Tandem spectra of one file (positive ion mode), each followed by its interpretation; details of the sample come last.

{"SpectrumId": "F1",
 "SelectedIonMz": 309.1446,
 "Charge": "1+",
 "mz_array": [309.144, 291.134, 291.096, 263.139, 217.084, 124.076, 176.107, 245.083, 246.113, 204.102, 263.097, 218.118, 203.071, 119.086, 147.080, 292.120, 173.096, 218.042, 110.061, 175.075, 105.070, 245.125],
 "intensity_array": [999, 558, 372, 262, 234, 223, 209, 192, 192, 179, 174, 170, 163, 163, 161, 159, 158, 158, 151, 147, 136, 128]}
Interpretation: Neutral losses: NH3 to 292.120, H2O to 291.134, CH2O2 to 263.139. Best ion formula, uncertain: C15H21N2O5+. Eluted at 122 s.

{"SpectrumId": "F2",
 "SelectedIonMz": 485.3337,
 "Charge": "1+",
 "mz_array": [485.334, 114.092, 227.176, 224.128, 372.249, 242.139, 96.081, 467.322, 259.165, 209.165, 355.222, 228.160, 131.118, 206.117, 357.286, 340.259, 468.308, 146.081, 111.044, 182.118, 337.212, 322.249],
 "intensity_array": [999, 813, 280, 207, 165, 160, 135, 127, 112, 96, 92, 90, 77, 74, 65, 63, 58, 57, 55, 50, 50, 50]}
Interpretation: Likely formula C24H44N4O6 ([M+H]+, ion C24H45N4O6+). Eluted at 144 s.

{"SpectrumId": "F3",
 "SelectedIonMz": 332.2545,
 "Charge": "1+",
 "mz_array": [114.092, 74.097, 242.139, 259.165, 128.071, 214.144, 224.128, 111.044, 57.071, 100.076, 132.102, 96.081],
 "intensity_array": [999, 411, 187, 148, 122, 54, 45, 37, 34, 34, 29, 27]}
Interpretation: Best ion formula, uncertain: C16H34N3O4+. Eluted at 140 s.

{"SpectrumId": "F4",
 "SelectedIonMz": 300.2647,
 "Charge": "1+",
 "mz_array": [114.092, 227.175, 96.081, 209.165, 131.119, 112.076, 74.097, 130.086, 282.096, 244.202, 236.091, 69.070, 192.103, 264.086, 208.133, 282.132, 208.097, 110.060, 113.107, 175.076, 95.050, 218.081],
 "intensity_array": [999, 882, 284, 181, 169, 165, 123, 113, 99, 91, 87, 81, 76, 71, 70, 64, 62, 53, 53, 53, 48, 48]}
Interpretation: Low-mass fragments fit 131.119 C6H15N2O+, 114.092 C6H12NO+, 113.107 C6H13N2+, 112.076 C6H10NO+, 96.081 C6H10N+, 74.097 C4H12N+, 69.070 C5H9+. Eluted at 118 s.

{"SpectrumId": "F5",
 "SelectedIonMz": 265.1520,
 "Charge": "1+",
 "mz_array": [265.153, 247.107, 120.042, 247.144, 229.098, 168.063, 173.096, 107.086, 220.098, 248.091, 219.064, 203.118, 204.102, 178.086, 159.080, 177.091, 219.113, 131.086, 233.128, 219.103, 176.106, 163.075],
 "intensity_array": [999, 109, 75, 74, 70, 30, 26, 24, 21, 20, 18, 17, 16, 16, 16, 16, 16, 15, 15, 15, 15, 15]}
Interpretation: Low-mass fragments fit 107.086 C8H11+. Eluted at 121 s.

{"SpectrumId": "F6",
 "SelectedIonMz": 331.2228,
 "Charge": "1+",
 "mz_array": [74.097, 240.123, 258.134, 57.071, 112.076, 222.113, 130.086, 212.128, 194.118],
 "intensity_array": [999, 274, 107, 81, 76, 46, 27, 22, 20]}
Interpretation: Low-mass fragments fit 112.076 C6H10NO+, 74.097 C4H12N+. Tentative formulas, best first: C16H31N2O5+ 0.32. Eluted at 137 s.

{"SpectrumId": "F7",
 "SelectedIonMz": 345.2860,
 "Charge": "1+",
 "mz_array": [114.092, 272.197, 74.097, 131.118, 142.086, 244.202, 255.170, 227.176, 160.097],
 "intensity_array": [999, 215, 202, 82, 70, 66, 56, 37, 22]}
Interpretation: Low-mass fragments fit 142.086 C7H12NO2+, 131.118 C6H15N2O+, 114.092 C6H12NO+, 74.097 C4H12N+. Tentative formulas, best first: C17H37N4O3+ 0.65. Top candidate: [M+H]+ of C17H36N4O3. Eluted at 132 s.

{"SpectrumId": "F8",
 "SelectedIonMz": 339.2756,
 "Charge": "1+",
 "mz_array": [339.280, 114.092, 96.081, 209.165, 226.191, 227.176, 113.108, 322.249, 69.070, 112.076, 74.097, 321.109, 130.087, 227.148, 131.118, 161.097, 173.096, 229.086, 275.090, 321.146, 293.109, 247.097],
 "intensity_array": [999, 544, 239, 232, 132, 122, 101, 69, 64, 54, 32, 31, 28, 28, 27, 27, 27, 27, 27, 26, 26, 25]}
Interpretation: Neutral losses: NH3 to 322.249. Low-mass fragments fit 130.087 C6H12NO2+, 114.092 C6H12NO+, 113.108 C6H13N2+, 112.076 C6H10NO+, 96.081 C6H10N+, 74.097 C4H12N+, 69.070 C5H9+. Eluted at 144 s.

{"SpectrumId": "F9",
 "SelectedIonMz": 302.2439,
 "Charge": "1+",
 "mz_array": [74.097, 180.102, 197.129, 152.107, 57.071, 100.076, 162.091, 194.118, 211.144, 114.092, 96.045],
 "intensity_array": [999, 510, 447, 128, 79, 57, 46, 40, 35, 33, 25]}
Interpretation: Low-mass fragments fit 152.107 C9H14NO+, 100.076 C5H10NO+, 74.097 C4H12N+. Tentative formulas, best first: C15H32N3O3+ 0.20. Eluted at 145 s.

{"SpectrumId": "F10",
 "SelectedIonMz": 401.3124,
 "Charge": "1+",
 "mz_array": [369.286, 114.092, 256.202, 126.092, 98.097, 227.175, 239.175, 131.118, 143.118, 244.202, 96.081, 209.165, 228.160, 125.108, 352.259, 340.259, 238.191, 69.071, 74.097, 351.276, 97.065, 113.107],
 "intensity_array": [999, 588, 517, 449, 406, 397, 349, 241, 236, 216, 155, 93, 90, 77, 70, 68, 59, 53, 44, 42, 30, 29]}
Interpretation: Likely formula C20H40N4O4 ([M+H]+, ion C20H41N4O4+). Eluted at 127 s.

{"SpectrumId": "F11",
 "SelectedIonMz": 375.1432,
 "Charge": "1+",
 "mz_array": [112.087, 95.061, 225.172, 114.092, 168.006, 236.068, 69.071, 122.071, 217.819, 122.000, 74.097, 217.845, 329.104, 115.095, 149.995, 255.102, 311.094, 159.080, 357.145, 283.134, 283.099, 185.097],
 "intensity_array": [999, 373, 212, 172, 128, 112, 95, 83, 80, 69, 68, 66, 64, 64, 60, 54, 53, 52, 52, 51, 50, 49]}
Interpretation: Low-mass fragments fit 122.071 C6H8N3+, 114.092 C6H12NO+, 112.087 C5H10N3+, 95.061 C5H7N2+, 74.097 C4H12N+, 69.071 C5H9+. Eluted at 140 s.

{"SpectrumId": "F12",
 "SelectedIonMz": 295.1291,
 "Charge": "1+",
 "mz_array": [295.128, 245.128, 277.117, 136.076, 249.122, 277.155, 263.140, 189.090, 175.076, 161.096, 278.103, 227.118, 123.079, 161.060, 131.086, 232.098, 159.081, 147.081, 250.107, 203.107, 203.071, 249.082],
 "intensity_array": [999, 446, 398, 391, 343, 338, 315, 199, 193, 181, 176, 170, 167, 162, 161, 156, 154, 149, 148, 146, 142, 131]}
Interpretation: Neutral losses: NH3 to 278.103, CH3NO to 250.107. The ion is C14H19N2O5+. A better scan would help confirm this. Eluted at 124 s.

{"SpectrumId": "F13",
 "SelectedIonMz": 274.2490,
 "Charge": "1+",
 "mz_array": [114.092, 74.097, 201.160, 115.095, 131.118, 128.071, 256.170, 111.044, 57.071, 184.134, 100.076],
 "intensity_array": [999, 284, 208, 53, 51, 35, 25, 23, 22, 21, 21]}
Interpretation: Low-mass fragments fit 114.092 C6H12NO+, 74.097 C4H12N+. Tentative formulas, best first: C14H32N3O2+ 0.44. Eluted at 143 s.

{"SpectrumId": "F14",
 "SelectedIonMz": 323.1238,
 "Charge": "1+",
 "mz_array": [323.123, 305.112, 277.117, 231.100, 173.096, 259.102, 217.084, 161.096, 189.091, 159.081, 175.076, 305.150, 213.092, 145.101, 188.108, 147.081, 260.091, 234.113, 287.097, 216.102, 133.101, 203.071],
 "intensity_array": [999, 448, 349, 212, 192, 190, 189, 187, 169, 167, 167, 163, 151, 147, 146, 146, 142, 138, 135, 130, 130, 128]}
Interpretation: Low-mass fragments fit 173.096 C12H13O+, 161.096 C11H13O+, 159.081 C11H11O+, 145.101 C11H13+, 133.101 C10H13+. Eluted at 133 s.

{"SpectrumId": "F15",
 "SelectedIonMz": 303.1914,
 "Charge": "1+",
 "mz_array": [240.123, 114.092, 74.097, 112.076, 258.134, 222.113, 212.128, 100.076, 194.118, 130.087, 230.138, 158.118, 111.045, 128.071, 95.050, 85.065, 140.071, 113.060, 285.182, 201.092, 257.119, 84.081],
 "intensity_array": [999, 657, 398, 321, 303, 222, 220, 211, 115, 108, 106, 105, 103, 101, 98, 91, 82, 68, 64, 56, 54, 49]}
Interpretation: Neutral losses: C2H7N to 258.134, C3H9NO2 to 212.128. Low-mass fragments fit 158.118 C8H16NO2+, 130.087 C6H12NO2+, 128.071 C6H10NO2+, 114.092 C6H12NO+, 112.076 C6H10NO+, 111.045 C6H7O2+, 100.076 C5H10NO+, 74.097 C4H12N+. Eluted at 139 s.

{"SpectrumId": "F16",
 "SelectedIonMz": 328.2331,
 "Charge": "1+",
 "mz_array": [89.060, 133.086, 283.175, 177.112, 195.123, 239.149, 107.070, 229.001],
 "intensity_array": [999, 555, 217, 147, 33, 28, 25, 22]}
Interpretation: Neutral losses: C2H7N to 283.175. [M+NH4]+ of C14H30O7; best candidate, uncertain: CCOCCOCCOCCOCCOCCOCCO. Class: Organooxygen compounds. Eluted at 130 s.
Candidates for C14H30O7 [M+NH4]+, with the chance of each: CCOCCOCCOCCOCCOCCOCCO 0.62 | none of these 0.38

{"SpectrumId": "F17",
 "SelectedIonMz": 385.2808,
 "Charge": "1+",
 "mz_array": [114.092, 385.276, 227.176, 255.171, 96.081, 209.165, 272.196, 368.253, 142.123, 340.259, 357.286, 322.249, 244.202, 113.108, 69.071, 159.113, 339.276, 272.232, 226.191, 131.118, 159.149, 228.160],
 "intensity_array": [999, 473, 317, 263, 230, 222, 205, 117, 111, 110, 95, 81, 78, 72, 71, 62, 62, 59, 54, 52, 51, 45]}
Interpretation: Neutral losses: CH3NO to 340.259. Likely formula C19H36N4O4 ([M+H]+, ion C19H37N4O4+). Class: Carboxylic acids and derivatives. Eluted at 137 s.

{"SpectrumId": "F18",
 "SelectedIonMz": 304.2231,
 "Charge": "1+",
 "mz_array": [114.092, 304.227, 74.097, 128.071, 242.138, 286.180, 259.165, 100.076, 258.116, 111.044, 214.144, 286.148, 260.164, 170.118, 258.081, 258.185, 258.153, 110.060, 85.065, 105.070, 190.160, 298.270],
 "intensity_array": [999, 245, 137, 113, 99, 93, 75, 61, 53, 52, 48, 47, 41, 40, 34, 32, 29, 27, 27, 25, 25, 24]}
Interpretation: Best ion formula, uncertain: C14H30N3O4+. Eluted at 141 s.

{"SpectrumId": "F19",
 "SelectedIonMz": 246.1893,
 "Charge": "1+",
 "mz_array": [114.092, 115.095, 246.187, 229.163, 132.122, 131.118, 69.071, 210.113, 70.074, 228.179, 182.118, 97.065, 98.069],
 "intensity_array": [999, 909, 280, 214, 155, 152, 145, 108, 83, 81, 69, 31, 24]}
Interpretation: Neutral losses: NH3 to 229.163. The ion is C12H25N2O3+. What was isolated is the M+1 isotope of that ion. Eluted at 127 s.

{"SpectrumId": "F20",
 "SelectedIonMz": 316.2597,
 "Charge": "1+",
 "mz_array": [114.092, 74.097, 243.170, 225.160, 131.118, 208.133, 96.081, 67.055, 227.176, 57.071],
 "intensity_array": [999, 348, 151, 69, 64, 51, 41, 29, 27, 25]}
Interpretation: Low-mass fragments fit 131.118 C6H15N2O+, 114.092 C6H12NO+, 74.097 C4H12N+. Tentative formulas, best first: C16H34N3O3+ 0.56. Top candidate: [M+H]+ of C16H33N3O3. Eluted at 128 s.

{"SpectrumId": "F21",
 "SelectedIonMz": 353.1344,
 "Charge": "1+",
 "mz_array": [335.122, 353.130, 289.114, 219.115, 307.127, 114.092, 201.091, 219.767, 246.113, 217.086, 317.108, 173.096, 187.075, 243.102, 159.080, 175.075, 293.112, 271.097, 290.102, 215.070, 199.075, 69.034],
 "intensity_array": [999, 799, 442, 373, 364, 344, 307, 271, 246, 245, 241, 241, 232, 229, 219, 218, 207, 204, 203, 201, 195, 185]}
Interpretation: Low-mass fragments fit 114.092 C6H12NO+, 69.034 C4H5O+. Eluted at 118 s.

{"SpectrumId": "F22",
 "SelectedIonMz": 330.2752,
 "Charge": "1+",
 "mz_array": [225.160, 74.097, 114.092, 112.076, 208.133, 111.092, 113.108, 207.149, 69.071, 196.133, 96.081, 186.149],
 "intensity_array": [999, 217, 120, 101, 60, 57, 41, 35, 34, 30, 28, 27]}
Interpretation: Best ion formula, uncertain: C17H36N3O3+. This ion alone may not settle the call. Much of the strong signal is not assigned to this ion. Eluted at 134 s.

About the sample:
Source given for the study: environmental samples
Mass spectrometer: Q Exactive HF
Preparation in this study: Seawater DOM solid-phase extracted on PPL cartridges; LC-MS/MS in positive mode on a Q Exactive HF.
Setting: incubation experiment E1
Extract: PPL solid-phase extraction
Method: LC-MS/MS positive mode, Q Exactive HF
Material: seawater dissolved organic matter
Project: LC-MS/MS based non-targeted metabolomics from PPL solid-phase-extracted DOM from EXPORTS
Tags: DOM, LC-MS/MS
